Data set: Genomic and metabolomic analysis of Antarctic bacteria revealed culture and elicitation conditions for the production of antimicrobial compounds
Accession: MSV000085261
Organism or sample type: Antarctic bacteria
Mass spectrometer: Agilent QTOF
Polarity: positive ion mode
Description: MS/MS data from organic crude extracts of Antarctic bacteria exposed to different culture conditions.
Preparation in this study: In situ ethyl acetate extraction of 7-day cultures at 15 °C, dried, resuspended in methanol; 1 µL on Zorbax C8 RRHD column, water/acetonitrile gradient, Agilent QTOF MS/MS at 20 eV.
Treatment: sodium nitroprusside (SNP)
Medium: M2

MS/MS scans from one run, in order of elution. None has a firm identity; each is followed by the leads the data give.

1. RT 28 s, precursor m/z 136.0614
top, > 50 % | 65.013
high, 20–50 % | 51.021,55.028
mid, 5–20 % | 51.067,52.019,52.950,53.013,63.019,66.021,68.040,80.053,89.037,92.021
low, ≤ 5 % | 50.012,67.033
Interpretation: The ion is C5H6N5+. This scan alone may not settle the call.
Peaks:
  m/z 65.013 C3HN2+ loss of C2H5N3
  m/z 55.028 C2H3N2+ loss of C3H3N3
  m/z 53.013 C2HN2+ loss of C3H5N3
  m/z 52.019 C3H2N+ loss of C2H4N4

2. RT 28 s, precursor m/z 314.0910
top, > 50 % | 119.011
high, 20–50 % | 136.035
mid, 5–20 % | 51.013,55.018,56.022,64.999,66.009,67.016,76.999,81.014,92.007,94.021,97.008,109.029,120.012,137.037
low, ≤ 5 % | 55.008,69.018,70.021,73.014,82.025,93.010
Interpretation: C11H16N5O4S+; most likely C11H15N5O4S as [M+H]+. No structure assigned. This scan alone may not settle the call.
Possible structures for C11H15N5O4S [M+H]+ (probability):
  5'-Deoxy-5'-(methylsulfinyl)adenosine, C[S+]([O-])CC1OC(n2cnc3c(N)ncnc32)C(O)C1O: 0.19
  not listed: 0.81
Peaks:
  m/z 109.029 C6H5O2+
  m/z 55.018 C3H3O+

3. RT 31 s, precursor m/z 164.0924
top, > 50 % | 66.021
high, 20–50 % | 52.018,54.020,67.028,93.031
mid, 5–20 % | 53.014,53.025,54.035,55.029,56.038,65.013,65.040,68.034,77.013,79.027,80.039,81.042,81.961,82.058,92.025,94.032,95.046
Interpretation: [M+H]+ of C7H9N5, probably 6-dimethylaminopurine, CN(C)c1ncnc2nc[nH]c12.
Possible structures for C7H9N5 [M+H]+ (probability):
  6-dimethylaminopurine, CN(C)c1ncnc2nc[nH]c12: 0.85
  not listed: 0.15
Peaks:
  m/z 92.025 C4H2N3+ loss of C3H8N2
  m/z 77.013 C4HN2+ loss of C3H9N3
  m/z 67.028 C3H3N2+ loss of C4H7N3
  m/z 65.013 C3HN2+ loss of C4H9N3
  m/z 55.029 C2H3N2+ loss of C5H7N3
  m/z 54.035 C3H4N+ loss of C4H6N4
  m/z 53.014 C2HN2+ loss of C5H9N3
  m/z 52.018 C3H2N+ loss of C4H8N4

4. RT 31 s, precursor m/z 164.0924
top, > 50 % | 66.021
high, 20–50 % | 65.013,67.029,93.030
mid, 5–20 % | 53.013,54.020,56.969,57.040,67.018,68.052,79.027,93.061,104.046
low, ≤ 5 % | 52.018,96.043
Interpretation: Tentatively 6-dimethylaminopurine, CN(C)c1ncnc2nc[nH]c12 (C7H9N5, [M+H]+).
Possible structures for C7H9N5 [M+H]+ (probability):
  6-dimethylaminopurine, CN(C)c1ncnc2nc[nH]c12: 0.69
  not listed: 0.31
Peaks:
  m/z 67.029 C3H3N2+ loss of C4H7N3
  m/z 65.013 C3HN2+ loss of C4H9N3
  m/z 53.013 C2HN2+ loss of C5H9N3
  m/z 52.018 C3H2N+ loss of C4H8N4

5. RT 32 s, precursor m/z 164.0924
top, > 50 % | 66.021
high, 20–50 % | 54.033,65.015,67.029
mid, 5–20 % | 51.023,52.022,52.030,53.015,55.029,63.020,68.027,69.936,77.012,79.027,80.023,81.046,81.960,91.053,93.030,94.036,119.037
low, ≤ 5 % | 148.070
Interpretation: Tentatively 6-dimethylaminopurine, CN(C)c1ncnc2nc[nH]c12 (C7H9N5, [M+H]+).
Possible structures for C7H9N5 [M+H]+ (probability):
  6-dimethylaminopurine, CN(C)c1ncnc2nc[nH]c12: 0.68
  not listed: 0.32
Peaks:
  m/z 81.046 C4H5N2+ loss of C3H5N3
  m/z 80.023 C3H2N3+ loss of C4H8N2
  m/z 77.012 C4HN2+ loss of C3H9N3
  m/z 67.029 C3H3N2+ loss of C4H7N3
  m/z 55.029 C2H3N2+ loss of C5H7N3
  m/z 54.033 C3H4N+ loss of C4H6N4
  m/z 53.015 C2HN2+ loss of C5H9N3
  m/z 51.023 C4H3+ loss of C3H7N5

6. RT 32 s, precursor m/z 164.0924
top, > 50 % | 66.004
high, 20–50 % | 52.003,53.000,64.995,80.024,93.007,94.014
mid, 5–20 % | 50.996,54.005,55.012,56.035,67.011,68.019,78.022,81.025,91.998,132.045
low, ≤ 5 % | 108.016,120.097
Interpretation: The ion is C7H10N5+. This scan alone may not settle the call. Some main peaks are unassigned, so the spectrum may be mixed.

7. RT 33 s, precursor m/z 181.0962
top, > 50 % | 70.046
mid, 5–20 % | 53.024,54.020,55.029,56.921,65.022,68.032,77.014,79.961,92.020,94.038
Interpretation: Best ion formula, uncertain: C9H13N2O2+. This scan alone may not settle the call. Some main peaks are unassigned, so the spectrum may be mixed.

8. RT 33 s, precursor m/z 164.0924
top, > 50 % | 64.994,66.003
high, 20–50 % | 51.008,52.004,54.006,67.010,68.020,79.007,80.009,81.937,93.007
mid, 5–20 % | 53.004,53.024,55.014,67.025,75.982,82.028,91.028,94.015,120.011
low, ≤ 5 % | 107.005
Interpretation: The ion is C7H10N5+. This scan alone may not settle the call. Some main peaks are unassigned, so the spectrum may be mixed.

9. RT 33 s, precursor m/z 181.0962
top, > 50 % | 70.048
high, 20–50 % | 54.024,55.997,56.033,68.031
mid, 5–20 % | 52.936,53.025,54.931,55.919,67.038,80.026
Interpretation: Best ion formula, uncertain: C9H13N2O2+. This scan alone may not settle the call. Some main peaks are unassigned, so the spectrum may be mixed.

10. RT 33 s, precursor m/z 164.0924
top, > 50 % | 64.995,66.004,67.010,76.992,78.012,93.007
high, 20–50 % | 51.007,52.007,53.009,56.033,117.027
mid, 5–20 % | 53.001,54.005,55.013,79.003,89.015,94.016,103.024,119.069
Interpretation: The ion is C7H10N5+. This scan alone may not settle the call. Some main peaks are unassigned, so the spectrum may be mixed.

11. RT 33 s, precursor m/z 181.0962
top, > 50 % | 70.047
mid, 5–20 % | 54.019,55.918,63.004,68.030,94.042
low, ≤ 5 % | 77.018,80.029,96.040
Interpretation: Best ion formula, uncertain: C9H13N2O2+. This scan alone may not settle the call. Some main peaks are unassigned, so the spectrum may be mixed.

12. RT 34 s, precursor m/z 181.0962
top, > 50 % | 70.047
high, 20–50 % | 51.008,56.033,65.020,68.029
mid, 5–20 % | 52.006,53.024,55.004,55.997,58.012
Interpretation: Best ion formula, uncertain: C9H13N2O2+. This scan alone may not settle the call. Some main peaks are unassigned, so the spectrum may be mixed.

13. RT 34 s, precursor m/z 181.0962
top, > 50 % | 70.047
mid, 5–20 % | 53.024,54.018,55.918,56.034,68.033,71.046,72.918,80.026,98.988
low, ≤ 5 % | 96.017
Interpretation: Best ion formula, uncertain: C9H13N2O2+. This scan alone may not settle the call. Some main peaks are unassigned, so the spectrum may be mixed.

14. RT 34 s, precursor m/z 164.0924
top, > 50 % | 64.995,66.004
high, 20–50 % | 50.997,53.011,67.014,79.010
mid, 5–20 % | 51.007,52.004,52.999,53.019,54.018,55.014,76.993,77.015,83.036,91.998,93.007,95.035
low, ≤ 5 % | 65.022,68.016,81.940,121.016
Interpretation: The ion is C7H10N5+. This scan alone may not settle the call. Some main peaks are unassigned, so the spectrum may be mixed.

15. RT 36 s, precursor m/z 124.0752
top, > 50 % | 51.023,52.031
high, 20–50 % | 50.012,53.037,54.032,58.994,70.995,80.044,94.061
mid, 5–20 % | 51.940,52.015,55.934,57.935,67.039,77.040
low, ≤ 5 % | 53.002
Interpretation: The ion is C7H10NO+. Some main peaks are unassigned, so the spectrum may be mixed.

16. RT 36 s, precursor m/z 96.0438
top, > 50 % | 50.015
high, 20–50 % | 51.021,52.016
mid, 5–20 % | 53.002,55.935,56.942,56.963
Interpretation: Best ion formula, uncertain: C5H6NO+. This scan alone may not settle the call.
Peaks:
  m/z 53.002 C3HO+ loss of C2H5N

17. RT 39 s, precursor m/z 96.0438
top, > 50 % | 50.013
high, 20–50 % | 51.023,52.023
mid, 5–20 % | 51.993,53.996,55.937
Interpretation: Best ion formula, uncertain: C5H6NO+. This scan alone may not settle the call. Some main peaks are unassigned, so the spectrum may be mixed.

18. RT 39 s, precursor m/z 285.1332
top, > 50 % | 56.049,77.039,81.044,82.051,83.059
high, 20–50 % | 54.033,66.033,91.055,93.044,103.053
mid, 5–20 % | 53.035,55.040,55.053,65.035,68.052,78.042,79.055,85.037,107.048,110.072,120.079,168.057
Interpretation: Candidate ion formulas, none certain: C15H17N4O2+, score 0.50. Low-mass fragments fit 79.055 C6H7+, 77.039 C6H5+, 56.049 C3H6N+, 55.053 C4H7+, 54.033 C3H4N+.

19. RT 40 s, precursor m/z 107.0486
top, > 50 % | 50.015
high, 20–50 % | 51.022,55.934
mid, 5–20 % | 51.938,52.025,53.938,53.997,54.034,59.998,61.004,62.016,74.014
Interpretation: The ion is C7H7O+. This scan alone may not settle the call.
Peaks:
  m/z 51.022 C4H3+ loss of C3H4O

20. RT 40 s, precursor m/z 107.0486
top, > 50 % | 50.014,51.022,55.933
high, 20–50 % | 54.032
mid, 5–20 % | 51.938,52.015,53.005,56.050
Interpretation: Best ion formula, uncertain: C7H7O+. This scan alone may not settle the call. Some main peaks are unassigned, so the spectrum may be mixed.

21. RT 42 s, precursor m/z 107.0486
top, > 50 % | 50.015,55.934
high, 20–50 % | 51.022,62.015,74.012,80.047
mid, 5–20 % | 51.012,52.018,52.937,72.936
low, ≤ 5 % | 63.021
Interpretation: The ion is C7H7O+. This scan alone may not settle the call.
Peaks:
  m/z 63.021 C5H3+ loss of C2H4O
  m/z 51.022 C4H3+ loss of C3H4O

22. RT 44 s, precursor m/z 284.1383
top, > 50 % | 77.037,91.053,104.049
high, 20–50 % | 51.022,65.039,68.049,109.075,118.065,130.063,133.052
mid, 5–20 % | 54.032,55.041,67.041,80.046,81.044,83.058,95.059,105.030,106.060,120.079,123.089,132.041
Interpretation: C16H18N3O2+; most likely C16H17N3O2 as [M+H]+. No structure assigned.
Peaks:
  m/z 130.063 C9H8N+ loss of C7H10N2O2
  m/z 120.079 C8H10N+ loss of C8H8N2O2
  m/z 118.065 C8H8N+ loss of C8H10N2O2
  m/z 109.075 C6H9N2+ loss of C10H9NO2
  m/z 104.049 C7H6N+ loss of C9H12N2O2
  m/z 95.059 C5H7N2+ loss of C11H11NO2
  m/z 91.053 C7H7+ loss of C9H11N3O2
  m/z 81.044 C4H5N2+
  m/z 77.037 C6H5+
  m/z 68.049 C4H6N+
  m/z 65.039 C5H5+
  m/z 54.032 C3H4N+
  m/z 51.022 C4H3+
